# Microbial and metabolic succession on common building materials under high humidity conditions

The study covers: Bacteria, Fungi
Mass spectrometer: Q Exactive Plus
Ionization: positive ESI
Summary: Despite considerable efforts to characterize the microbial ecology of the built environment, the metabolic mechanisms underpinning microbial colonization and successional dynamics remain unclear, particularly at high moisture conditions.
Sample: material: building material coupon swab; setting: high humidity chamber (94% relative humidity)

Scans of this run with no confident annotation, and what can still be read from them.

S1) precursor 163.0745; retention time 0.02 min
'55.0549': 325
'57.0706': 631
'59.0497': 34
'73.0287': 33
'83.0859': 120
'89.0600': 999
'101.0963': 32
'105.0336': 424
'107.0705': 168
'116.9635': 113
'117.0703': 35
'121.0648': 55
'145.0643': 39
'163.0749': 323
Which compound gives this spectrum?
Ion formula C10H11O2+; adduct and structure open.

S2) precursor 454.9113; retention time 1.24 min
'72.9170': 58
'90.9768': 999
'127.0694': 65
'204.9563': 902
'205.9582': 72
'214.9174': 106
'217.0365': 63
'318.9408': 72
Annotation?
Reads as inorganic or metal-containing ion. (p = 0.80)

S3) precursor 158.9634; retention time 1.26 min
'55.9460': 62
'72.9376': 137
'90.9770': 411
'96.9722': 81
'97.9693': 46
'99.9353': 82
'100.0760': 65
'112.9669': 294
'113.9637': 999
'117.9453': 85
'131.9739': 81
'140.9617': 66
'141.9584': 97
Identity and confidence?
Reads as inorganic or metal-containing ion. (p = 0.80)

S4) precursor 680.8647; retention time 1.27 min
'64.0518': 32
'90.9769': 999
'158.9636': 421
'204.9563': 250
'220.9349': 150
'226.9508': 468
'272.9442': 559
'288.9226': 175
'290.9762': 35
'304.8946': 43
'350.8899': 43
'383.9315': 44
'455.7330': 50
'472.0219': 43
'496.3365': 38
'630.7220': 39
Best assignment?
Reads as inorganic or metal-containing ion. (p = 0.80)

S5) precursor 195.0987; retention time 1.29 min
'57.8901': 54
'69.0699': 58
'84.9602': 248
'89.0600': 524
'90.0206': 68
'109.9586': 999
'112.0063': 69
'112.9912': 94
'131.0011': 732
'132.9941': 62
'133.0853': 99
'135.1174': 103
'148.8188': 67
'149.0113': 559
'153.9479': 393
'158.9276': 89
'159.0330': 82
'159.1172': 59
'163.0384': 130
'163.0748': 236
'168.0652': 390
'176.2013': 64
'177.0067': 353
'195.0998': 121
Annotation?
Best ion formula, uncertain: C9H16NaO3+. This ion alone may not settle the call. Much of the strong signal is not assigned to this ion.

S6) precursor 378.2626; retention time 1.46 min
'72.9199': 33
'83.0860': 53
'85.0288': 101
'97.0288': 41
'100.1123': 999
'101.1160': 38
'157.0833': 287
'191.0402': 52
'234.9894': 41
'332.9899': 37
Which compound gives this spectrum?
Formula candidates: C22H36NO4+ (43% of fragment height). Under C22H36NO4+: main product ions: 100.1123 C6H14N+, 97.0288 C5H5O2+, 85.0288 C4H5O2+, 83.0860 C6H11+.

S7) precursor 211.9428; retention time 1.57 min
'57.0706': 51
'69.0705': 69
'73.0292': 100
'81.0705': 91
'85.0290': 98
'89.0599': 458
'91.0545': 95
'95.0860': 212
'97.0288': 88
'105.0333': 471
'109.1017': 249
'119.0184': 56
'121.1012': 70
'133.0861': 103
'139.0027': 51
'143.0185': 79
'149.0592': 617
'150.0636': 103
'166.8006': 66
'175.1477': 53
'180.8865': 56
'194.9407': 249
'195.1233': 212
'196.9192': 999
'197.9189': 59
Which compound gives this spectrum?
Unknown.

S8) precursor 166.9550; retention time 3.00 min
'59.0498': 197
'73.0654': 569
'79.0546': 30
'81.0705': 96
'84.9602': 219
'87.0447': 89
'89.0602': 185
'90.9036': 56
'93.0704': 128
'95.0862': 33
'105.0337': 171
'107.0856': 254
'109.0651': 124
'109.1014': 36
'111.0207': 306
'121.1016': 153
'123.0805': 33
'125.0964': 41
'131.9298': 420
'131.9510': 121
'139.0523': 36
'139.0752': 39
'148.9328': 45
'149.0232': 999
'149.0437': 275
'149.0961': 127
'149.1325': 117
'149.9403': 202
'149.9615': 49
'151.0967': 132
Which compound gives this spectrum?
Not annotated.

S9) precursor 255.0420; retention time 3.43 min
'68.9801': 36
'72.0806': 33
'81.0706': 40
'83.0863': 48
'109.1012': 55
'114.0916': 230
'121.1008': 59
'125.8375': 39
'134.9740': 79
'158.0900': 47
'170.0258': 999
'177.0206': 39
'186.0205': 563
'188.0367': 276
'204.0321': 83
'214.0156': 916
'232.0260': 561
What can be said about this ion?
No confident match or formula.

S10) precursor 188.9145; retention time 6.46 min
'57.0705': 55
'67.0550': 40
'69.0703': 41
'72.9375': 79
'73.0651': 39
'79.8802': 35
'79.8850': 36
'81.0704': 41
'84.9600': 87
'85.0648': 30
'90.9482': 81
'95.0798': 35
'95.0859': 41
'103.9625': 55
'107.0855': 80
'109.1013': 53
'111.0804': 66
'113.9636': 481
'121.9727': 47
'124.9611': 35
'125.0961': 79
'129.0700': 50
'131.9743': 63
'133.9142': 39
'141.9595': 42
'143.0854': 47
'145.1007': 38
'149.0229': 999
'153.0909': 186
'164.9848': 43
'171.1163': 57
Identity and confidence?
Not annotated.

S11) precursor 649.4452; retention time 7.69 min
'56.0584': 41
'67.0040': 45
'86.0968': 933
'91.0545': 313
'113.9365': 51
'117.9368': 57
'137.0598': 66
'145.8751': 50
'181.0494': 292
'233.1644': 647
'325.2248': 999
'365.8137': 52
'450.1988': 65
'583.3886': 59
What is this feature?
Possibly a dimer of the ion at 325.2248. By mass alone: 91.0545 C7H7+, 86.0968 C5H12N+. Possible markers: 91.0545 (benzyl or tropylium), 86.0968 (leucine or isoleucine immonium).

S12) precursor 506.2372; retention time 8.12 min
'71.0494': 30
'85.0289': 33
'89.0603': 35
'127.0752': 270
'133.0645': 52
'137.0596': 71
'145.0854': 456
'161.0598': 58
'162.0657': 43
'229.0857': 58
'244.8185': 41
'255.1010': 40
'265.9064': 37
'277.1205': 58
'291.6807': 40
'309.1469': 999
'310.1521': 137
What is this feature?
Likely formula C26H32O9 ([M+NH4]+, ion C26H36NO9+). (p = 0.89).
Assigned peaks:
  309.1469: C20H21O3+
  277.1205: C19H17O2+
  255.1010: C16H15O3+
  229.0857: C14H13O3+
  161.0598: C10H9O2+
  145.0854: C7H13O3+
  137.0596: C8H9O2+
  133.0645: C9H9O+
  127.0752: C7H11O2+

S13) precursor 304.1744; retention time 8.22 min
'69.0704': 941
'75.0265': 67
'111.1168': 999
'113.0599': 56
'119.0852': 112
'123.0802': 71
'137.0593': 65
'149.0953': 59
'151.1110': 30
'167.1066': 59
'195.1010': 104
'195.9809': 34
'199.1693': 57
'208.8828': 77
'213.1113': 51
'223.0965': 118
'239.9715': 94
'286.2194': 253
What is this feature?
Best ion formula, uncertain: C14H26NO6+. (p = 0.84).
Assigned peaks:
  223.0965: C12H15O4+
  213.1113: C11H17O4+
  199.1693: C12H23O2+
  195.1010: C11H15O3+
  167.1066: C10H15O2+
  149.0953: C10H13O+
  137.0593: C8H9O2+
  123.0802: C8H11O+
  119.0852: C9H11+
  113.0599: C6H9O2+
  111.1168: C8H15+
  69.0704: C5H9+

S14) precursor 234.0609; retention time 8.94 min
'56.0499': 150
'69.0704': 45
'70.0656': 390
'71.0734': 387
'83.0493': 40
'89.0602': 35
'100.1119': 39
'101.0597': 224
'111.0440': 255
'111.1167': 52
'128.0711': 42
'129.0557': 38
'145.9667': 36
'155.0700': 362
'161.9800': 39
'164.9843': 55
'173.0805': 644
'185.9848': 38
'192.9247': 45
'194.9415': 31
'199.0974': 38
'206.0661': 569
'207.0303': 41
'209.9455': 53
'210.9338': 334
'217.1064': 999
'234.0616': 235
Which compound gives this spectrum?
Neutral losses: CO to 206.0661. By mass alone: 101.0597 C5H9O2+, 70.0656 C4H8N+, 56.0499 C3H6N+. Possible markers: 70.0656 (proline immonium).

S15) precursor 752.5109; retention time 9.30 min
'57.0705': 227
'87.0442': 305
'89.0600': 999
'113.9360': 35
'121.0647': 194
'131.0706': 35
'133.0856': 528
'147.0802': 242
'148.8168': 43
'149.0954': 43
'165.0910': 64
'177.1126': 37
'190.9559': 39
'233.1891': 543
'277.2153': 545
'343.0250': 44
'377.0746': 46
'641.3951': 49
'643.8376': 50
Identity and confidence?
Likely CC(C)(C)CC(C)(C)c1ccc(OCCOCCOCCOCCOCCOCCOCCOCCOCCOCCOCCOCCO)cc1 (C38H70O13, [M+NH4]+). Class: Benzene and substituted derivatives. (p = 0.74).
Ranked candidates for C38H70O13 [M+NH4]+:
  0.74 CC(C)(C)CC(C)(C)c1ccc(OCCOCCOCCOCCOCCOCCOCCOCCOCCOCCOCCOCCO)cc1
  0.04 CCCCCCCCc1ccc(OCCOCCOCCOCCOCCOCCOCCOCCOCCOCCOCCOCCO)cc1
  0.22 none of these
Assigned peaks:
  277.2153: C18H29O2+ from *CCOCCOc1ccc(C(C)(C)CC(C)(C)C)cc1
  233.1891: C16H25O+ from *CCOc1ccc(C(C)(C)CC(C)(C)C)cc1
  165.0910: C10H13O2+
  149.0954: C10H13O+
  147.0802: C10H11O+
  133.0856: C6H13O3+ from *CCOCCOCCO
  121.0647: C8H9O+
  89.0600: C4H9O2+ from *CCOCCO
  87.0442: C4H7O2+
  57.0705: C4H9+ from *C(C)(C)C

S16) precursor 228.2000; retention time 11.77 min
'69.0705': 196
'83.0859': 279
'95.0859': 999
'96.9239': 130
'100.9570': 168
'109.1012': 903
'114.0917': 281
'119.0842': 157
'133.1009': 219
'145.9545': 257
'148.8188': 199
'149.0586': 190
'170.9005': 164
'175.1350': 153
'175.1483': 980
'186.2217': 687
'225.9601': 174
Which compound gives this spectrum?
No confident match or formula.

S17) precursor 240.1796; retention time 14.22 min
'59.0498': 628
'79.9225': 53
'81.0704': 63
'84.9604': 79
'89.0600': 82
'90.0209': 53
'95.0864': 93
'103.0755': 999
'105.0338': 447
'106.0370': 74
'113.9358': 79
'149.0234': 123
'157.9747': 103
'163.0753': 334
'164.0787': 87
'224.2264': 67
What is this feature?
Likely Tetraglyme, COCCOCCOCCOCCOC (C10H22O5, [M+NH4]+). Class: Organooxygen compounds. A better scan would help confirm this. (p = 0.86).
Ranked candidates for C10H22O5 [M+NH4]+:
  0.86 Tetraglyme, COCCOCCOCCOCCOC
  0.14 none of these
Assigned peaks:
  103.0755: C5H11O2+ from *CCOCCOC
  95.0864: C7H11+
  89.0600: C4H9O2+ from *COCCOC
  81.0704: C6H9+
  59.0498: C3H7O+

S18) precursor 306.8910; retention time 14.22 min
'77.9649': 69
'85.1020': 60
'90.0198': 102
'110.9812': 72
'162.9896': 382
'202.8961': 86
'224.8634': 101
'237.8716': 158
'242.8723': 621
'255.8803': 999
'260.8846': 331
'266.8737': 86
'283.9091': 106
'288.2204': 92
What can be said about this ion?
Reads as inorganic or metal-containing ion. (p = 0.80)
